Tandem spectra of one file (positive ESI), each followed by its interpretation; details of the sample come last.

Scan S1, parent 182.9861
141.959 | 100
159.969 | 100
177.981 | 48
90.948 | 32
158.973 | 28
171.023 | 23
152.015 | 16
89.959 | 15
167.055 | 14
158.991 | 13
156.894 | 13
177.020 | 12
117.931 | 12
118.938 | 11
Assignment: Ion formula probably C9H4NaOS+. A better scan would help confirm this. Some main peaks are unassigned, so the spectrum may be mixed. RT = 1.4 min

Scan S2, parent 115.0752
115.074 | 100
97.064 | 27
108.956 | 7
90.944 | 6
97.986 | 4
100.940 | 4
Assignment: Ion formula probably C6H11O2+. Confidence 0.81. RT = 1.5 min.
Peak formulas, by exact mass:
- 97.064 = C6H9O+ (H2O lost)
- 115.074 = C6H11O2+ precursor

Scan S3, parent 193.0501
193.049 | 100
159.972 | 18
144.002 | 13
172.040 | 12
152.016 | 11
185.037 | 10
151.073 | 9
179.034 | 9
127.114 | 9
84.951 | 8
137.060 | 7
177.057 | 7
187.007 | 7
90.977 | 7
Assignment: Ion formula probably C10H9O4+. A better scan would help confirm this. RT = 2.8 min

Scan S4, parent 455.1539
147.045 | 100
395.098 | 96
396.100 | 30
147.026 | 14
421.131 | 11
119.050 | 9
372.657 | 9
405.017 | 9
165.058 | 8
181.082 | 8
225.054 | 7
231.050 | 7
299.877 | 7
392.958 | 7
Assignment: Ion formula probably C21H27O11+. A better scan would help confirm this. RT = 3.0 min

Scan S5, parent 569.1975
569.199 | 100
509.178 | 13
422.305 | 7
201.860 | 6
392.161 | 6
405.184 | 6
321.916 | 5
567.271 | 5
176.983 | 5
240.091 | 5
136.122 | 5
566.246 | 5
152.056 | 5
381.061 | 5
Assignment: Ion formula probably C28H34NaO11+. Another ion of the same compound would help confirm this. RT = 4.1 min

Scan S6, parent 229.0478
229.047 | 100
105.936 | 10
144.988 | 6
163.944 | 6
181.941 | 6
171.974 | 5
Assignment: Ion formula probably C11H10NaO4+. Another ion of the same compound would help confirm this. RT = 4.2 min

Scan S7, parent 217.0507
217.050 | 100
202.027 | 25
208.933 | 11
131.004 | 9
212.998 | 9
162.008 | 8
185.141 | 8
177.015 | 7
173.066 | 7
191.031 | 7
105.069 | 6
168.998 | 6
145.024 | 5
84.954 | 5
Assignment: Composition C12H9O4+; not identified further. A better scan would help confirm this. RT = 4.3 min

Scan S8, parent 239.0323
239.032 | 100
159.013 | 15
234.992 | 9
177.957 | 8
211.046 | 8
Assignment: Composition C12H8NaO4+; not identified further. Another ion of the same compound would help confirm this. RT = 4.3 min

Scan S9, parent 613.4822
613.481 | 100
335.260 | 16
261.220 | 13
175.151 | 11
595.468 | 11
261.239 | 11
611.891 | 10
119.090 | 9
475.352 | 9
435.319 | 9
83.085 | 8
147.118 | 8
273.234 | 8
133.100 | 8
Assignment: Ion formula probably C39H65O5+. RT = 11.2 min

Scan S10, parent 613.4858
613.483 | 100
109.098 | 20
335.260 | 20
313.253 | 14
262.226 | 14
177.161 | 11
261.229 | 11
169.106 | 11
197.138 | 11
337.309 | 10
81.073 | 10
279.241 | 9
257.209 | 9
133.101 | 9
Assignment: Composition C39H65O5+; not identified further. A better scan would help confirm this. RT = 12.1 min

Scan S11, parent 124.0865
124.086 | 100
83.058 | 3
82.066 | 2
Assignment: Composition C6H10N3+; not identified further. A better scan would help confirm this. RT = 14.3 min

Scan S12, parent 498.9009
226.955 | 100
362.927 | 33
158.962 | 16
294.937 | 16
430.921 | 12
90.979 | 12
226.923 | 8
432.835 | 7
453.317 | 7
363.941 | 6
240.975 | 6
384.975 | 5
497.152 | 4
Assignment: Reads as inorganic or metal-containing ion. Confidence 0.80. RT = 14.6 min

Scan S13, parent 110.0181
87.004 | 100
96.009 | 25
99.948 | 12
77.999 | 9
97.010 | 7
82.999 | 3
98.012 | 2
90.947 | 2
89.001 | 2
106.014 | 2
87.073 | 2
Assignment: Likely magnesium adduct ion: MgC2H7O2Na+. Confidence 0.81. RT = 15.0 min

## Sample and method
Organism or sample type: Citrus medica
Acquired on: maXis 4G
Study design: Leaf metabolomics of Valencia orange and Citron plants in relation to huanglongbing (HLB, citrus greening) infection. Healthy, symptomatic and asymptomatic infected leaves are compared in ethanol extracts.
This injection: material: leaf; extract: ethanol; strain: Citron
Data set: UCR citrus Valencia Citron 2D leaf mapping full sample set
